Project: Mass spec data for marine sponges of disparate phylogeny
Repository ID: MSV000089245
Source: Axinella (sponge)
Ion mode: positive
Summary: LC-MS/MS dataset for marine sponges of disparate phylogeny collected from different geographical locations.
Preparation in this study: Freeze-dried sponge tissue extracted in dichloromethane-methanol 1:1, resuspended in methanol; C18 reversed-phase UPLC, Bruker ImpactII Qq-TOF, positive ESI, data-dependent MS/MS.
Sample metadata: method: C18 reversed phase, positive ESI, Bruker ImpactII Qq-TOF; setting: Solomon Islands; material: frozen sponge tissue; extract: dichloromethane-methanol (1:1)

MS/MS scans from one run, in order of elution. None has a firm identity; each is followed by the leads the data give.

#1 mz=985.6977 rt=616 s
86.097   7 C5H12N+
104.108   100 C5H14NO+
105.111   6
445.270   76
446.274   16
482.361   7
501.336   6
504.344   67
505.347   17
983.193   4
985.696   34 C48H104N2NaO12P2+ precursor
Result: Tentative composition C48H104N2NaO12P2+. Likely class: Glycerophospholipids.

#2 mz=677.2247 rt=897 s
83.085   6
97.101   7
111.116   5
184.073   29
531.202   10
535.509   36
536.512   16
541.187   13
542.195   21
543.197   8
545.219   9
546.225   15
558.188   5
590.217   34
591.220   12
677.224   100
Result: By mass alone: 111.116 C8H15+, 97.101 C7H13+, 83.085 C6H11+.

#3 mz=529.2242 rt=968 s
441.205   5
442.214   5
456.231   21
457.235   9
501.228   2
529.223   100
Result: Losses from the precursor: CO to 501.228. Ranked ion formulas (unconfirmed): C32H33O7+ (100% of fragment height).

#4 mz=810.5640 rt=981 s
86.097   6 C5H12N+
125.000   3
146.981   4
184.073   100 C5H15NO4P+
185.076   7
551.539   3
627.496   23
628.499   10
751.486   3
806.603   4
807.608   4
810.562   21 C45H81NO9P+ precursor
Result: Tentative composition C45H81NO9P+.

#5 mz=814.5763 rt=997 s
86.096   8 C5H12N+
146.981   18 C2H5NaO4P+
184.073   100
185.077   5
812.610   5
814.573   15 C46H82NNaO7P+ precursor
Result: Tentative composition C46H82NNaO7P+. Likely class: Glycerophospholipids. Another ion of the same compound would help confirm this.

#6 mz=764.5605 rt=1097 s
86.097   3
104.107   11 C5H14NO+
146.981   3
184.073   100 C5H15NO4P+
185.077   5
762.614   10
764.559   9 C44H79NO7P+ precursor
Result: Ion C44H79NO7P+, likely [M+H]+ of C44H78NO7P; structure open.

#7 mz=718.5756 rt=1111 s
184.073   100 C5H15NO4P+
185.077   6
285.241   8 C17H33O3+
311.258   5 C19H35O3+
718.574   18 C40H81NO7P+ precursor
Result: Likely the lipid PC O-32:1 (C40H80NO7P, [M+H]+).

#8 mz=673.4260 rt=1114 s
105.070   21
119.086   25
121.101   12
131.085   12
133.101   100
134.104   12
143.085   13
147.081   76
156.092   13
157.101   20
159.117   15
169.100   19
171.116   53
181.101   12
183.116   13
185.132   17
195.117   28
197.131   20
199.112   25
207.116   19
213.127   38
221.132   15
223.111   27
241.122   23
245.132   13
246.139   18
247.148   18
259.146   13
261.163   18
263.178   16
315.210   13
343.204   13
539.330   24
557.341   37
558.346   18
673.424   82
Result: By mass alone: 133.101 C10H13+, 131.085 C10H11+, 121.101 C9H13+, 119.086 C9H11+, 105.070 C8H9+.

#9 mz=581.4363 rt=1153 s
81.071   23 C6H9+
93.070   27 C7H9+
95.086   62 C7H11+
105.070   50 C8H9+
107.086   45 C8H11+
109.101   36 C8H13+
119.085   100 C9H11+
121.101   68 C9H13+
123.117   39 C9H15+
131.085   18 C10H11+
133.101   61 C10H13+
135.117   23 C10H15+
137.132   36 C10H17+
145.101   46 C11H13+
147.117   46 C11H15+
157.101   42 C12H13+
159.117   34 C12H15+
161.132   19 C12H17+
169.101   17 C13H13+
171.116   32 C13H15+
173.132   27 C13H17+
175.148   36 C13H19+
177.164   58 C13H21+
183.117   24 C14H15+
185.132   18 C14H17+
189.163   20 C14H21+
197.132   28 C15H17+
201.164   37 C15H21+
203.179   37 C15H23+
209.133   18 C16H17+
267.211   28 C20H27+
269.226   19 C20H29+
333.257   19 C25H33+
535.430   56 C40H55+ (loss of CH2O2)
536.433   25
581.435   68 C41H57O2+ precursor
Result: Ion C41H57O2+, likely [M+H]+ of C41H56O2; structure open.

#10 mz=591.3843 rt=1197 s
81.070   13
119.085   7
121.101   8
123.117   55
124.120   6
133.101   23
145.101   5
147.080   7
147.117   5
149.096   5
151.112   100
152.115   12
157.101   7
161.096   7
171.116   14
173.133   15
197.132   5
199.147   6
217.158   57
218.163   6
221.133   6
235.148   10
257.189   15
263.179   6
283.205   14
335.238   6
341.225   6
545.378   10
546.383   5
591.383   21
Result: By mass alone: 173.133 C13H17+, 157.101 C12H13+, 147.117 C11H15+, 123.117 C9H15+, 121.101 C9H13+, 81.070 C6H9+. Ranked ion formulas (unconfirmed): C41H51O3+ (93% of fragment height); C29H55N2O10+ (93% of fragment height).

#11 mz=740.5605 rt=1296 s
86.096   3
125.000   4
146.982   4
184.073   100 C5H15NO4P+
185.076   5
500.396   4
738.621   7
740.556   22 C42H79NO7P+ precursor
Result: Likely the lipid PC O-34:4 (C42H78NO7P, [M+H]+).

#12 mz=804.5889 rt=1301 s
85.101   3
86.097   10 C5H12N+
146.981   23 C2H5NaO4P+
184.073   100
185.077   6
621.519   5
745.515   3
770.568   7
771.573   4
801.558   5
802.631   4
804.587   21 C45H84NNaO7P+ precursor
Result: Tentative composition C45H84NNaO7P+. Another ion of the same compound would help confirm this.

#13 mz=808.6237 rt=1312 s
184.073   100 C5H15NO4P+
185.076   8
551.538   10 C36H71O3+
808.618   12 C47H87NO7P+ precursor
Result: Ion C47H87NO7P+, likely [M+H]+ of C47H86NO7P; structure open. Likely class: Glycerophospholipids.

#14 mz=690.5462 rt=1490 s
115.087   22
116.072   5 C5H10NO2+
184.074   100 C5H15NO4P+
185.076   7
690.545   23 C38H77NO7P+ precursor
Result: Ion C38H77NO7P+, likely [M+H]+ of C38H76NO7P; structure open. Likely class: Glycerophospholipids.
